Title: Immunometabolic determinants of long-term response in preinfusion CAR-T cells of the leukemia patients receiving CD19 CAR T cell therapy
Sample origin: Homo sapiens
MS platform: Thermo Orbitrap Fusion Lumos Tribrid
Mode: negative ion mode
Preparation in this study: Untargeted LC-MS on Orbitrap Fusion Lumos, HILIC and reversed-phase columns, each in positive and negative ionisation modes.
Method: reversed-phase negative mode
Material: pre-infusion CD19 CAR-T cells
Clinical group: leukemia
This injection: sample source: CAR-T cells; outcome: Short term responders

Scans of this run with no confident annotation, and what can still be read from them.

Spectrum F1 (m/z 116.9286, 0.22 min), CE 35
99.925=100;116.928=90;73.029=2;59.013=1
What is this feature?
Reads as inorganic or metal-containing ion. A better scan would help confirm this.

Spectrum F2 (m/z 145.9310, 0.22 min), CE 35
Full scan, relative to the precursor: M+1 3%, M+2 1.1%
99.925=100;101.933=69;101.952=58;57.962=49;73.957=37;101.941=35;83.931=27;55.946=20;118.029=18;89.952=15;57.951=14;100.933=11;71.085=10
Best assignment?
Reads as inorganic or metal-containing ion.

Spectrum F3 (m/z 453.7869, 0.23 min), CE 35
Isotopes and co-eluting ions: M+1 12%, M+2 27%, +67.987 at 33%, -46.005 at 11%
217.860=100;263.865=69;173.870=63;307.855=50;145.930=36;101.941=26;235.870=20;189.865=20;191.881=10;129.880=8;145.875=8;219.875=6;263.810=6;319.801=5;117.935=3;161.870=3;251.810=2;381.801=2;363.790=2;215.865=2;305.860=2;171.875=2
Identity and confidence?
Reads as inorganic or metal-containing ion.

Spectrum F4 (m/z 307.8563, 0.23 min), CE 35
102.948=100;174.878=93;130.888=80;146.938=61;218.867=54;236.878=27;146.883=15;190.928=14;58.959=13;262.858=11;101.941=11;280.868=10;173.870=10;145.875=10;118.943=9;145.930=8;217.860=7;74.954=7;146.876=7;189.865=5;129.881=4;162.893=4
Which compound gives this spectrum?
Reads as inorganic or metal-containing ion.

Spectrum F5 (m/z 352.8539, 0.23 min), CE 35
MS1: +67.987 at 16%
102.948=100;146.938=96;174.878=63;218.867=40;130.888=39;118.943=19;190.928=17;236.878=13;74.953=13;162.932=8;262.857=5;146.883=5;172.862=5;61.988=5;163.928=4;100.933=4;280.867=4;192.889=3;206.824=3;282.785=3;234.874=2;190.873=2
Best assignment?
Reads as inorganic or metal-containing ion.

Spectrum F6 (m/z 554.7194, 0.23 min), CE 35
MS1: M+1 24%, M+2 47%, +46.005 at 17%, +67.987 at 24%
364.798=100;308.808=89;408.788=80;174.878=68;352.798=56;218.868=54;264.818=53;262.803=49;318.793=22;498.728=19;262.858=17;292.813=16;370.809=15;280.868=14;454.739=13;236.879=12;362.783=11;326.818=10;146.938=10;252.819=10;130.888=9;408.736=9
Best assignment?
Reads as inorganic or metal-containing ion.

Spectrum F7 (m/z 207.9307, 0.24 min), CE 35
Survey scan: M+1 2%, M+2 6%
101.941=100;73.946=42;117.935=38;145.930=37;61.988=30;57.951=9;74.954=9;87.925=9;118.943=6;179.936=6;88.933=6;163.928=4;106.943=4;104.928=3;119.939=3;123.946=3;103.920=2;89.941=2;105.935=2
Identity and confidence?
Reads as inorganic or metal-containing ion.

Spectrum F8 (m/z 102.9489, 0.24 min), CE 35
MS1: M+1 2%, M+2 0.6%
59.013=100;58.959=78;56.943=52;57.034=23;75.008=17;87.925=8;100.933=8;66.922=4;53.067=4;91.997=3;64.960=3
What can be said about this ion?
Losses from the precursor: CO2 to 58.959, CH2O2 to 56.943.

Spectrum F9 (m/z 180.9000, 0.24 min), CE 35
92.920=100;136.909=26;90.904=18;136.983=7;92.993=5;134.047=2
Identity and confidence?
Reads as inorganic or metal-containing ion.

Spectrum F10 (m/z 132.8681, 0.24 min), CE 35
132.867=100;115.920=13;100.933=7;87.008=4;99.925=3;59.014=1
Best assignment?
No annotation.

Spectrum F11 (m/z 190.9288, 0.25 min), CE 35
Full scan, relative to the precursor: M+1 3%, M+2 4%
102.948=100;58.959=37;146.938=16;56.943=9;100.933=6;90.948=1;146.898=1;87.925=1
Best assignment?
Reads as inorganic or metal-containing ion.

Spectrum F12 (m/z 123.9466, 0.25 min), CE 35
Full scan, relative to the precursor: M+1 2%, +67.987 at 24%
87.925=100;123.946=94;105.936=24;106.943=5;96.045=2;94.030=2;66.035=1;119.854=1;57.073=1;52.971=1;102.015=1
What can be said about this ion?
Reads as inorganic or metal-containing ion.

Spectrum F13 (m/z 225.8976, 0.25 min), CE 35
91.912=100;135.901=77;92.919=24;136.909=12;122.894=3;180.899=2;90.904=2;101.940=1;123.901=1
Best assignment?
Reads as inorganic or metal-containing ion.

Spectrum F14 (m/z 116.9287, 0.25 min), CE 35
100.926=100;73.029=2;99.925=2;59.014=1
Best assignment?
Reads as inorganic or metal-containing ion.

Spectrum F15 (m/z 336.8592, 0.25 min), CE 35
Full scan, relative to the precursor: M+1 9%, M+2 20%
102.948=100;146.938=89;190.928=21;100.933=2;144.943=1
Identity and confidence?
Reads as inorganic or metal-containing ion.

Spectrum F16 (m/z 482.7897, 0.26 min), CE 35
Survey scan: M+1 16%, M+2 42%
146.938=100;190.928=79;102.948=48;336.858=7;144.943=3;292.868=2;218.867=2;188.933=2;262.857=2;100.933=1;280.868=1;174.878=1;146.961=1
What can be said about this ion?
Reads as inorganic or metal-containing ion.

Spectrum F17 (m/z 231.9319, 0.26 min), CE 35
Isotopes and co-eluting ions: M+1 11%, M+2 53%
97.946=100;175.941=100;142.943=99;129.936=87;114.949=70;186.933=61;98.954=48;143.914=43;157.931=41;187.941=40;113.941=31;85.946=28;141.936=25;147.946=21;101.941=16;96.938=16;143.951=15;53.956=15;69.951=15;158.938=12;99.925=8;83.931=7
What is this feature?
Reads as inorganic or metal-containing ion.

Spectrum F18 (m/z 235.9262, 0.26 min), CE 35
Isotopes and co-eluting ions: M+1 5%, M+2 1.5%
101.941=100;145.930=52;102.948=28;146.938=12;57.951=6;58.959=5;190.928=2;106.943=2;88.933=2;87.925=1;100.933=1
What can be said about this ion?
Reads as inorganic or metal-containing ion.

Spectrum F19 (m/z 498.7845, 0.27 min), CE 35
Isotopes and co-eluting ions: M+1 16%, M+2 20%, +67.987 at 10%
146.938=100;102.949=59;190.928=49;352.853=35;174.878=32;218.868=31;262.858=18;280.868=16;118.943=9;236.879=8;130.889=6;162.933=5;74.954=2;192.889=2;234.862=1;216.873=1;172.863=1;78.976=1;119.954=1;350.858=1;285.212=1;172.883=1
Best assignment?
Reads as inorganic or metal-containing ion.

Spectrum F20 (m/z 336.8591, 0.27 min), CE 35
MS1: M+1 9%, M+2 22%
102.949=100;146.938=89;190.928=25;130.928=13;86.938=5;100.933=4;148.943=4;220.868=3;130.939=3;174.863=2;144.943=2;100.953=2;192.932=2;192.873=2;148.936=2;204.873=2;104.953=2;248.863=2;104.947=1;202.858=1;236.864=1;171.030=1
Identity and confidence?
Reads as inorganic or metal-containing ion.

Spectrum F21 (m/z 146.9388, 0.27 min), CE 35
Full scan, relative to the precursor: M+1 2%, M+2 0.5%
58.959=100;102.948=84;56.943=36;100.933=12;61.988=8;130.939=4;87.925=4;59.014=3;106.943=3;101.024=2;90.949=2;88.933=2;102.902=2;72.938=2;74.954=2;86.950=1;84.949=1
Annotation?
Reads as inorganic or metal-containing ion.

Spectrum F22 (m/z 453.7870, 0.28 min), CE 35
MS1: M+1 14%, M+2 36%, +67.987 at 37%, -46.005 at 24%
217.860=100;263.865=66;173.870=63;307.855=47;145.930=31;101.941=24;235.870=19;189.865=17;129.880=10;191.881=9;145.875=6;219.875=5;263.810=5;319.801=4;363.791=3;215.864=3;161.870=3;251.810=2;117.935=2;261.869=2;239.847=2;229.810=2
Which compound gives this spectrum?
Reads as inorganic or metal-containing ion.
